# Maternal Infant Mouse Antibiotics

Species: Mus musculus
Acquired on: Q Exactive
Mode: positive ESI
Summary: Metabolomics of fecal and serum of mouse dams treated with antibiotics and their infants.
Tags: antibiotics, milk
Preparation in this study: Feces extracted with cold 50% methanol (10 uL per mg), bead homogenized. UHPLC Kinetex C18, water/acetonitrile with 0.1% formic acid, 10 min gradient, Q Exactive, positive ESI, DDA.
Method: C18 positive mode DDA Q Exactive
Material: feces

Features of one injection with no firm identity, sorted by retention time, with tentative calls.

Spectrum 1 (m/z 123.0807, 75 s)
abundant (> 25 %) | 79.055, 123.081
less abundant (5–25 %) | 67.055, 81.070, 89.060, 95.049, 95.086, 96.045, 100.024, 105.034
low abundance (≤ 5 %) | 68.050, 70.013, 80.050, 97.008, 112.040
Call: Ion C8H11O+, likely [M+H]+ of C8H10O; structure open.
Annotated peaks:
- 123.081 C8H11O+ precursor
- 95.086 C7H11+ loss of CO
- 95.049 C6H7O+ loss of C2H4
- 81.070 C6H9+ loss of C2H2O
- 79.055 C6H7+ loss of C2H4O
- 67.055 C5H7+ loss of C3H4O
Chance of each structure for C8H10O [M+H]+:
- 2-Phenylethanol, OCCc1ccccc1: 0.12
- 1-Phenylethanol, CC(O)c1ccccc1: 0.05
- 2-Ethylphenol, CCc1ccccc1O: 0.05
- not listed: 0.78

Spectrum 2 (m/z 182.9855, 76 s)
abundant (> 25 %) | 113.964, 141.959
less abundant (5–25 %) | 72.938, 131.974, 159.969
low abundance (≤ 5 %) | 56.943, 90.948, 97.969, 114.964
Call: Reads as inorganic or metal-containing ion.

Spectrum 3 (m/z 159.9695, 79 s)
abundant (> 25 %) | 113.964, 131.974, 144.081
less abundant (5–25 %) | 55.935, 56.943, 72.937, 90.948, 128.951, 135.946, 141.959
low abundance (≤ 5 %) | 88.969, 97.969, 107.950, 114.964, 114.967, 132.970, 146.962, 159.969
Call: Reads as inorganic or metal-containing ion.

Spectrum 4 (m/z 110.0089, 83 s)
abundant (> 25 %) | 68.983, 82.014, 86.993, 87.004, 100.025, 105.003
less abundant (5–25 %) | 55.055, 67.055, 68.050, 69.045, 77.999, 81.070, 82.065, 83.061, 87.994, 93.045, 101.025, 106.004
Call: Likely magnesium adduct ion: MgC3H4NO2+.

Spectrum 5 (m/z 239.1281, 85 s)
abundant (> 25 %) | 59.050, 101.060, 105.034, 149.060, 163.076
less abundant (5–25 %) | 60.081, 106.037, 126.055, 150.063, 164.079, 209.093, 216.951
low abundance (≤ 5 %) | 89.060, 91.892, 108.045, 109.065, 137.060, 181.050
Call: Ion C13H19O4+, likely [M+H]+ of C13H18O4; structure open.
Annotated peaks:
- 181.050 C9H9O4+ loss of C4H10
- 163.076 C10H11O2+ loss of C3H8O2
- 149.060 C9H9O2+ loss of C4H10O2
- 137.060 C8H9O2+
- 109.065 C7H9O+
- 105.034 C7H5O+
- 101.060 C5H9O2+
- 89.060 C4H9O2+
- 59.050 C3H7O+

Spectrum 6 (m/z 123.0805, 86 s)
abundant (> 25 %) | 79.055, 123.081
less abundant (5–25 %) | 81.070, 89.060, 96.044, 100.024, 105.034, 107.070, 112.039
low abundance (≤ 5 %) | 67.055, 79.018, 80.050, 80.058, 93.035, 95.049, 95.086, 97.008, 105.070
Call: Ion C8H11O+, likely [M+H]+ of C8H10O; structure open.

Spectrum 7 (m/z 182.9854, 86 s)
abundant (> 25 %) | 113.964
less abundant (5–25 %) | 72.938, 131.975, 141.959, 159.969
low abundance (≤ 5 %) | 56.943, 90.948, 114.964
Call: Reads as inorganic or metal-containing ion.

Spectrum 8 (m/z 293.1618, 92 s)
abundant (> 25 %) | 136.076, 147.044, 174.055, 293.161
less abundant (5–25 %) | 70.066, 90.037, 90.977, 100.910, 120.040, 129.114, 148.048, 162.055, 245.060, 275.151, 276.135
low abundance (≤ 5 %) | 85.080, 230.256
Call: Ion C14H21N4O3+, likely [M+H]+ of C14H20N4O3; structure open. This scan alone may not settle the call.
Annotated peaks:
- 293.161 C14H21N4O3+ precursor
- 276.135 C14H18N3O3+ loss of NH3
- 275.151 C14H19N4O2+ loss of H2O
- 174.055 C10H8NO2+
- 162.055 C9H8NO2+
- 147.044 C9H7O2+
- 136.076 C8H10NO+
- 129.114 C5H13N4+
- 70.066 C4H8N+
Chance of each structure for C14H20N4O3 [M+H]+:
- N=C(N)NCC(O)CCNC(=O)C=Cc1ccc(O)cc1: 0.32
- NC(N)=NCCC(O)CNC(=O)C=Cc1ccc(O)cc1: 0.06
- not listed: 0.62

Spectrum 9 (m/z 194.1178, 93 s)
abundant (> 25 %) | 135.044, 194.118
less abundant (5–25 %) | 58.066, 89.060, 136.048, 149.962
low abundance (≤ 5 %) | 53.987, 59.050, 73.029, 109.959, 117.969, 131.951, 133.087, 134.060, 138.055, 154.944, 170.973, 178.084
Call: Tentative composition C11H16NO2+.
Annotated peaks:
- 194.118 C11H16NO2+ precursor
- 138.055 C7H8NO2+ loss of C4H8
- 135.044 C8H7O2+ loss of C3H9N
- 134.060 C8H8NO+ loss of C3H8O
- 73.029 C3H5O2+
- 59.050 C3H7O+
- 58.066 C3H8N+
Chance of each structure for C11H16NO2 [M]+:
- (3-carboxyphenyl)methyl-trimethylazanium, C[N+](C)(C)Cc1cccc(C(=O)O)c1: 0.37
- (4-carboxyphenyl)methyl-trimethylazanium, C[N+](C)(C)Cc1ccc(C(=O)O)cc1: 0.05
- not listed: 0.58

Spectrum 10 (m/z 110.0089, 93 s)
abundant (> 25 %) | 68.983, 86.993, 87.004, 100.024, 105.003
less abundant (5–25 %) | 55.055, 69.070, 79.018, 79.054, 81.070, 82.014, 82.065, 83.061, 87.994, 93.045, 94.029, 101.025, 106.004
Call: Likely magnesium adduct ion: MgC3H4NO2+.

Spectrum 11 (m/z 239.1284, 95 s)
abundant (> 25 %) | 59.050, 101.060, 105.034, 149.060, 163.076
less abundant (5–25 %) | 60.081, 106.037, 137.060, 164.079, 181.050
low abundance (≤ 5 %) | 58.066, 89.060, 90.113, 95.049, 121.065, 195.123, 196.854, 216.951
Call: Ion C13H19O4+, likely [M+H]+ of C13H18O4; structure open.
Annotated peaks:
- 181.050 C9H9O4+ loss of C4H10
- 163.076 C10H11O2+ loss of C3H8O2
- 149.060 C9H9O2+ loss of C4H10O2
- 137.060 C8H9O2+
- 121.065 C8H9O+
- 105.034 C7H5O+
- 101.060 C5H9O2+
- 59.050 C3H7O+

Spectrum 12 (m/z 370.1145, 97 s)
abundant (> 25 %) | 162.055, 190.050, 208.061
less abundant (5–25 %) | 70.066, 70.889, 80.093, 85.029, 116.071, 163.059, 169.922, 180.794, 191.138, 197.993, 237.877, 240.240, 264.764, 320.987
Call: Ion C16H20NO9+, likely [M+H]+ of C16H19NO9; structure open. This scan alone may not settle the call.
Annotated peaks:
- 208.061 C10H10NO4+
- 190.050 C10H8NO3+
- 162.055 C9H8NO2+
- 116.071 C5H10NO2+
- 85.029 C4H5O2+
- 70.066 C4H8N+
Chance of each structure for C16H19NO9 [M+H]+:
- 7-hydroxy-2-oxindole-3-acetic acid beta-glucoside, O=C(O)CC1C(=O)Nc2c(OC3OC(CO)C(O)C(O)C3O)cccc21: 0.13
- not listed: 0.87

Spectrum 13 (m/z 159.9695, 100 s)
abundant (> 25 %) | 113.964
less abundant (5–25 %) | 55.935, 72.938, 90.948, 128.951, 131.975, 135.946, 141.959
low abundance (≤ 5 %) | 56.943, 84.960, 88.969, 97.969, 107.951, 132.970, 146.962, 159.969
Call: Reads as inorganic or metal-containing ion.

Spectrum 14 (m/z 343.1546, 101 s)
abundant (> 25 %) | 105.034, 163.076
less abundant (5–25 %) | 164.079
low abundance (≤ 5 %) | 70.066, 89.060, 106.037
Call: Tentatively Di(propylene glycol) dibenzoate, CC(COCC(C)OC(=O)c1ccccc1)OC(=O)c1ccccc1 (C20H22O5, [M+H]+). Likely class: Benzene and substituted derivatives.
Annotated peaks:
- 163.076 C10H11O2+
- 105.034 C7H5O+
Chance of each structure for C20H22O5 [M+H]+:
- Di(propylene glycol) dibenzoate, CC(COCC(C)OC(=O)c1ccccc1)OC(=O)c1ccccc1: 0.61
- 2-(2-benzoyloxypropoxy)propyl benzoate, CC(COC(=O)c1ccccc1)OCC(C)OC(=O)c1ccccc1: 0.11
- 3-(3-benzoyloxypropoxy)propyl benzoate, O=C(OCCCOCCCOC(=O)c1ccccc1)c1ccccc1: 0.10
- 2-(1-benzoyloxypropan-2-yloxy)propyl benzoate, CC(COC(=O)c1ccccc1)OC(C)COC(=O)c1ccccc1: 0.09
- not listed: 0.09

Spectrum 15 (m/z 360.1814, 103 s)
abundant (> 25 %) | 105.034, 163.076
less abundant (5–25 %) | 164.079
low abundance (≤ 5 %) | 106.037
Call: Tentatively Di(propylene glycol) dibenzoate, CC(COCC(C)OC(=O)c1ccccc1)OC(=O)c1ccccc1 (C20H22O5, [M+NH4]+). Likely class: Benzene and substituted derivatives.
Annotated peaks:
- 163.076 C10H11O2+
- 105.034 C7H5O+
Chance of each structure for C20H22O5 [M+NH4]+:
- Di(propylene glycol) dibenzoate, CC(COCC(C)OC(=O)c1ccccc1)OC(=O)c1ccccc1: 0.63
- 2-(2-benzoyloxypropoxy)propyl benzoate, CC(COC(=O)c1ccccc1)OCC(C)OC(=O)c1ccccc1: 0.14
- 2-(1-benzoyloxypropan-2-yloxy)propyl benzoate, CC(COC(=O)c1ccccc1)OC(C)COC(=O)c1ccccc1: 0.06
- 3-(3-benzoyloxypropoxy)propyl benzoate, O=C(OCCCOCCCOC(=O)c1ccccc1)c1ccccc1: 0.04
- not listed: 0.13

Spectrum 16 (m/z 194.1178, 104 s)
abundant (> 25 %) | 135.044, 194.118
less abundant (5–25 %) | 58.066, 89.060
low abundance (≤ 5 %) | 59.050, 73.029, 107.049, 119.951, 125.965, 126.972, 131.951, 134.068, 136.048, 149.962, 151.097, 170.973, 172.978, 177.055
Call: Tentative composition C11H16NO2+.
Annotated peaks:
- 194.118 C11H16NO2+ precursor
- 135.044 C8H7O2+ loss of C3H9N
- 107.049 C7H7O+ loss of C4H9NO
- 73.029 C3H5O2+
- 59.050 C3H7O+
- 58.066 C3H8N+
Chance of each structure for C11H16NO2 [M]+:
- (3-carboxyphenyl)methyl-trimethylazanium, C[N+](C)(C)Cc1cccc(C(=O)O)c1: 0.37
- (4-carboxyphenyl)methyl-trimethylazanium, C[N+](C)(C)Cc1ccc(C(=O)O)cc1: 0.05
- not listed: 0.58

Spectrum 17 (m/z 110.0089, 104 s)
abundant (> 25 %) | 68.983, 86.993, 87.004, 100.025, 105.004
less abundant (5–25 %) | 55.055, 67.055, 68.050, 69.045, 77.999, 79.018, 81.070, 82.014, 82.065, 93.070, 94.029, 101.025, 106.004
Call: Likely magnesium adduct ion: MgC3H4NO2+.

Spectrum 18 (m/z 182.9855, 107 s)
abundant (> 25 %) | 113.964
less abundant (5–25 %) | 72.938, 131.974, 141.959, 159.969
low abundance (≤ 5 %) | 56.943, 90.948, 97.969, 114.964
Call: Reads as inorganic or metal-containing ion.

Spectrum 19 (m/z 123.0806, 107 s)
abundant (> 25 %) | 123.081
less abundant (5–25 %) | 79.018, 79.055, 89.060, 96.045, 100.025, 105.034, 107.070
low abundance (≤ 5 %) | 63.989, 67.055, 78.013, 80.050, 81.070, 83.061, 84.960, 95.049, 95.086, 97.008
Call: Ion C8H11O+, likely [M+H]+ of C8H10O; structure open.

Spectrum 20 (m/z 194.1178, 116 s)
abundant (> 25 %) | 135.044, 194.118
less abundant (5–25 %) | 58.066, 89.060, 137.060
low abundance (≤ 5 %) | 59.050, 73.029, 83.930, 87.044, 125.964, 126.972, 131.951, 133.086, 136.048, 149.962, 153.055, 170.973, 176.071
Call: Tentative composition C11H16NO2+.
Annotated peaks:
- 194.118 C11H16NO2+ precursor
- 137.060 C8H9O2+ loss of C3H7N
- 135.044 C8H7O2+ loss of C3H9N
- 87.044 C4H7O2+
- 73.029 C3H5O2+
- 59.050 C3H7O+
- 58.066 C3H8N+
Chance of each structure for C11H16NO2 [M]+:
- (3-carboxyphenyl)methyl-trimethylazanium, C[N+](C)(C)Cc1cccc(C(=O)O)c1: 0.37
- (4-carboxyphenyl)methyl-trimethylazanium, C[N+](C)(C)Cc1ccc(C(=O)O)cc1: 0.05
- not listed: 0.58

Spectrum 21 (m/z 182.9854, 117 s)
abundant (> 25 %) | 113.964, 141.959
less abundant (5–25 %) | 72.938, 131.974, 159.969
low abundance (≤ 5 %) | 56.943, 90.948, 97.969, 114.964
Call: Reads as inorganic or metal-containing ion.

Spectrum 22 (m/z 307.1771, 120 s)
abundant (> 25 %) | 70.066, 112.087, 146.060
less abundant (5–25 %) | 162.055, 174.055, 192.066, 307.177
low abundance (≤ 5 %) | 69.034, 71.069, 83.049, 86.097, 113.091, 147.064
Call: Ion C15H23N4O3+, likely [M+H]+ of C15H22N4O3; structure open. This scan alone may not settle the call.
Annotated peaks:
- 307.177 C15H23N4O3+ precursor
- 192.066 C10H10NO3+
- 174.055 C10H8NO2+
- 162.055 C9H8NO2+
- 146.060 C9H8NO+
- 112.087 C5H10N3+
- 70.066 C4H8N+

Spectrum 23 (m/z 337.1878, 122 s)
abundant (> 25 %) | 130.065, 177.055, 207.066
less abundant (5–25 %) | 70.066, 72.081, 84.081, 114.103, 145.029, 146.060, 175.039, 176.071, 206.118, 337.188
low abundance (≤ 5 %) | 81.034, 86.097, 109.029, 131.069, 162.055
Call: Tentative composition C16H25N4O4+. The call may need more than this one scan.
Annotated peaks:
- 337.188 C16H25N4O4+ precursor
- 207.066 C11H11O4+
- 206.118 C12H16NO2+
- 177.055 C10H9O3+
- 176.071 C10H10NO2+
- 175.039 C10H7O3+
- 162.055 C9H8NO2+
- 146.060 C9H8NO+
- 145.029 C9H5O2+
- 130.065 C9H8N+
- 114.103 C5H12N3+
- 109.029 C6H5O2+
- 84.081 C5H10N+
- 72.081 C4H10N+
- 70.066 C4H8N+
Chance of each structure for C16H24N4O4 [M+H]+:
- Sinapoylagmatine, COc1cc(C=CC(=O)NCCCCN=C(N)N)cc(OC)c1O: 0.40
- not listed: 0.60

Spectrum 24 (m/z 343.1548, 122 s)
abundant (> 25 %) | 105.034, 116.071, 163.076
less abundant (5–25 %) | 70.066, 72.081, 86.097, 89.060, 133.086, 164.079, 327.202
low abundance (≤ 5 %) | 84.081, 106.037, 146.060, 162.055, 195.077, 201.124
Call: [M+H]+ of C20H22O5; probably Di(propylene glycol) dibenzoate, CC(COCC(C)OC(=O)c1ccccc1)OC(=O)c1ccccc1 or a near isomer.
Annotated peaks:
- 163.076 C10H11O2+
- 105.034 C7H5O+
Chance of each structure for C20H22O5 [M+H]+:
- Di(propylene glycol) dibenzoate, CC(COCC(C)OC(=O)c1ccccc1)OC(=O)c1ccccc1: 0.47
- 2-(2-benzoyloxypropoxy)propyl benzoate, CC(COC(=O)c1ccccc1)OCC(C)OC(=O)c1ccccc1: 0.15
- 3-(3-benzoyloxypropoxy)propyl benzoate, O=C(OCCCOCCCOC(=O)c1ccccc1)c1ccccc1: 0.07
- 2-(1-benzoyloxypropan-2-yloxy)propyl benzoate, CC(COC(=O)c1ccccc1)OC(C)COC(=O)c1ccccc1: 0.04
- not listed: 0.27

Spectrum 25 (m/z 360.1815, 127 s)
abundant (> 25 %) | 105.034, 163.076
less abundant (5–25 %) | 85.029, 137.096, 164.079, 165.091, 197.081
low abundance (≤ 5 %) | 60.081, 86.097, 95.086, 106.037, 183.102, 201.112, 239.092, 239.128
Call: Tentatively Di(propylene glycol) dibenzoate, CC(COCC(C)OC(=O)c1ccccc1)OC(=O)c1ccccc1 (C20H22O5, [M+NH4]+). Likely class: Benzene and substituted derivatives.
Annotated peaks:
- 197.081 C10H13O4+
- 165.091 C10H13O2+
- 163.076 C10H11O2+
- 137.096 C9H13O+
- 105.034 C7H5O+
- 95.086 C7H11+
- 85.029 C4H5O2+
Chance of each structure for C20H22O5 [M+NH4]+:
- Di(propylene glycol) dibenzoate, CC(COCC(C)OC(=O)c1ccccc1)OC(=O)c1ccccc1: 0.60
- 2-(2-benzoyloxypropoxy)propyl benzoate, CC(COC(=O)c1ccccc1)OCC(C)OC(=O)c1ccccc1: 0.14
- 2-(1-benzoyloxypropan-2-yloxy)propyl benzoate, CC(COC(=O)c1ccccc1)OC(C)COC(=O)c1ccccc1: 0.06
- 3-(3-benzoyloxypropoxy)propyl benzoate, O=C(OCCCOCCCOC(=O)c1ccccc1)c1ccccc1: 0.04
- not listed: 0.16
